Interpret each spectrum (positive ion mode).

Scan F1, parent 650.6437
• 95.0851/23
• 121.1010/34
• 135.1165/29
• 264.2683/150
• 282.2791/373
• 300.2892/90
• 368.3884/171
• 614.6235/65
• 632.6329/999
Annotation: Tentatively the lipid Cer 42:1;O2 (C42H83NO3, [M+H]+). Estimated probability 0.57. Retention time: 3911 s.
Assigned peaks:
264.2683: C18H34N+
282.2791: C18H36NO+
300.2892: C18H38NO2+
368.3884: C24H50NO+
614.6235: C42H80NO+ (loss of 2 H2O)
632.6329: C42H82NO2+ (loss of H2O)

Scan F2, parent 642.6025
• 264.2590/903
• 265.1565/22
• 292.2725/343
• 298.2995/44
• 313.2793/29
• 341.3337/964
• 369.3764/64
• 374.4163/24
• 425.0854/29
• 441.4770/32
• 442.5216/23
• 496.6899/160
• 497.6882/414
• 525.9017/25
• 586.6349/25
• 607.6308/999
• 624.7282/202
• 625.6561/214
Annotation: Tentative composition C39H80NO5+. Some main peaks are unassigned, so the spectrum may be mixed. Retention time: 3897 s.

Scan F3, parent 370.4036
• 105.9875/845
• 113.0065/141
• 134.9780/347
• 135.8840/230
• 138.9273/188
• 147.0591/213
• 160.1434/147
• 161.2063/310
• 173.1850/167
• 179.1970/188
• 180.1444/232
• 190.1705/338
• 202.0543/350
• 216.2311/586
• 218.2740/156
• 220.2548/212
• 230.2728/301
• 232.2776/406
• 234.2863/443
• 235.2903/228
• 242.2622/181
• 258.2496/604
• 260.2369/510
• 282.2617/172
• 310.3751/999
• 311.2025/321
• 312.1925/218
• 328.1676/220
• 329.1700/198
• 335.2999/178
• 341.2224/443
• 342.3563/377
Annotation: Tentative composition C24H52NO+. Some main peaks are unassigned, so the spectrum may be mixed. Retention time: 3955 s.

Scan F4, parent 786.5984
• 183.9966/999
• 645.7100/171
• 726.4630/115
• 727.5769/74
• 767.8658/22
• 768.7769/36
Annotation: Tentative composition C44H85NO8P+. This scan alone may not settle the call. Some main peaks are unassigned, so the spectrum may be mixed. Retention time: 3898 s.

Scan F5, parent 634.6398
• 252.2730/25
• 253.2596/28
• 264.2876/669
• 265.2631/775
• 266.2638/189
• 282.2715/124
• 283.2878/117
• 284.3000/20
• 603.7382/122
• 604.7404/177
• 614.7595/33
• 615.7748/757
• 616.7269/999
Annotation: Tentative composition C42H82NO2+. The selected precursor is its M+2 isotope peak. Retention time: 3924 s.

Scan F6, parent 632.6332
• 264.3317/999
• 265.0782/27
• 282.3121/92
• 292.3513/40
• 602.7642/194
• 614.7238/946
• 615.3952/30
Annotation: The ion is C42H82NO2+. This scan alone may not settle the call. Some main peaks are unassigned, so the spectrum may be mixed. Retention time: 3917 s.

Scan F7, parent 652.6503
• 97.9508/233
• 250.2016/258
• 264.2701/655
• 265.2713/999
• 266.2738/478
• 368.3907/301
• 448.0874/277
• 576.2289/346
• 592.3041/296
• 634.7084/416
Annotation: Tentative composition C42H84NO3+. The selected precursor is its M+2 isotope peak. Retention time: 3925 s.

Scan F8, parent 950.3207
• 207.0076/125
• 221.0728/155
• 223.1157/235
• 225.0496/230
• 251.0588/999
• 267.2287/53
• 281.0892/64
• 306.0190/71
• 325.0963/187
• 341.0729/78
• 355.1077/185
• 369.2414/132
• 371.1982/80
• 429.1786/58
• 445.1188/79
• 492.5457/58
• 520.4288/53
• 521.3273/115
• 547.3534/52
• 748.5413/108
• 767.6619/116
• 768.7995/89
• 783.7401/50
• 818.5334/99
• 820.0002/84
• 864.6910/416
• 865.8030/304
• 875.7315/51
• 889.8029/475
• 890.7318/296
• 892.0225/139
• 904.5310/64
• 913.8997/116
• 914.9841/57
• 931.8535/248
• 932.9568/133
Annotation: Likely siloxane background ion. This scan alone may not settle the call. Estimated probability 0.93. Retention time: 3972 s.

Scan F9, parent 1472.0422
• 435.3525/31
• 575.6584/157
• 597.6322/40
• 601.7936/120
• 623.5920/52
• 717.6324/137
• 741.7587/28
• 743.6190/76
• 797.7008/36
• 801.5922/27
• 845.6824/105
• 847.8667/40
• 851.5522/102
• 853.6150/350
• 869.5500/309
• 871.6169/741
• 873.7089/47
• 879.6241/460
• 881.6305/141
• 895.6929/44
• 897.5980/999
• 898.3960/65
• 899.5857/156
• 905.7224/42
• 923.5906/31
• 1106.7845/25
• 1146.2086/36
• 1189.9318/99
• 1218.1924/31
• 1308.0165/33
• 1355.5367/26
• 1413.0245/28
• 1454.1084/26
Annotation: Tentative composition C81H150NO17P2+. The selected precursor is its M+1 isotope peak. Retention time: 3956 s.

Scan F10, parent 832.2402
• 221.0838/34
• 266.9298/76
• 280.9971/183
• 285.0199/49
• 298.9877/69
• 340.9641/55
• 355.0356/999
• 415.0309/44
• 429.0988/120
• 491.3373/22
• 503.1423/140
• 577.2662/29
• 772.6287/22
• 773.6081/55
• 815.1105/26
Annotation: Likely siloxane background ion. This scan alone may not settle the call. Estimated probability 0.93. Retention time: 3901 s.

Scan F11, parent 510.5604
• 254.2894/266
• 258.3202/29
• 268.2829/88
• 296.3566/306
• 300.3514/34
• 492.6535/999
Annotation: The ion is C34H72NO+. This scan alone may not settle the call. Retention time: 3968 s.

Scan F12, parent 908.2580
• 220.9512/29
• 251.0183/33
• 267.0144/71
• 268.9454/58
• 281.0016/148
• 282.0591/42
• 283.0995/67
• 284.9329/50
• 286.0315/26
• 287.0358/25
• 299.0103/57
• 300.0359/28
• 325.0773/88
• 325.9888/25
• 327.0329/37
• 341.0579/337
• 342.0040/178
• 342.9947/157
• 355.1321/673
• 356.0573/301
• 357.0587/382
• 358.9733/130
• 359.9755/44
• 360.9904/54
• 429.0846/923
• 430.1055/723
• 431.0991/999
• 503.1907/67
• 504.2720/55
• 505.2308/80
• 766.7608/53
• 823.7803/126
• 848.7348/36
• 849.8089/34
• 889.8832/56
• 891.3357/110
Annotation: Likely siloxane background ion. This scan alone may not settle the call. Estimated probability 0.93. Retention time: 3976 s.

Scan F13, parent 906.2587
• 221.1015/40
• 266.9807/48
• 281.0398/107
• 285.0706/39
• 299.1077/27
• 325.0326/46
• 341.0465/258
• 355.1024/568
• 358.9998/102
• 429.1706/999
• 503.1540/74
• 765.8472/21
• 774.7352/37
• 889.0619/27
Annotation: Likely siloxane background ion. This scan alone may not settle the call. Estimated probability 0.93. Retention time: 3975 s.

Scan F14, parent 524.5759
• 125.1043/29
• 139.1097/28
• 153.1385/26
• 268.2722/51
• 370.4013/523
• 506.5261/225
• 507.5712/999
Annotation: Tentative composition C35H74NO+. This scan alone may not settle the call. Estimated probability 0.78. Retention time: 3941 s.

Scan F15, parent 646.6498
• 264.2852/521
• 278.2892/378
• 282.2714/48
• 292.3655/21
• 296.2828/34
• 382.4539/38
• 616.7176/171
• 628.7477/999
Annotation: The ion is C43H84NO2+. This scan alone may not settle the call. Some main peaks are unassigned, so the spectrum may be mixed. Retention time: 3969 s.

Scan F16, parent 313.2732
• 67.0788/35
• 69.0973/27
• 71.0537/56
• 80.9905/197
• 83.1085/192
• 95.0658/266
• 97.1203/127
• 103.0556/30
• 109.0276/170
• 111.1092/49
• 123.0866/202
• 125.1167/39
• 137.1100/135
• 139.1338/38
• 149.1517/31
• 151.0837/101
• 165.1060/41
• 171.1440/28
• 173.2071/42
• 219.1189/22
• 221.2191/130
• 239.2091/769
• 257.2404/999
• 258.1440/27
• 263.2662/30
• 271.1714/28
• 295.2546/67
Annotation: The ion is C19H37O3+. This scan alone may not settle the call. Some main peaks are unassigned, so the spectrum may be mixed. Retention time: 3907 s.

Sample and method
Species: Homo sapiens
MS platform: LTQ Orbitrap Velos
Method: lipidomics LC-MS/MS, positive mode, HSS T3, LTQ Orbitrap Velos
Material: primary lung fibroblasts
Treatment: icMERS-CoV infection
Time: 48 h
Data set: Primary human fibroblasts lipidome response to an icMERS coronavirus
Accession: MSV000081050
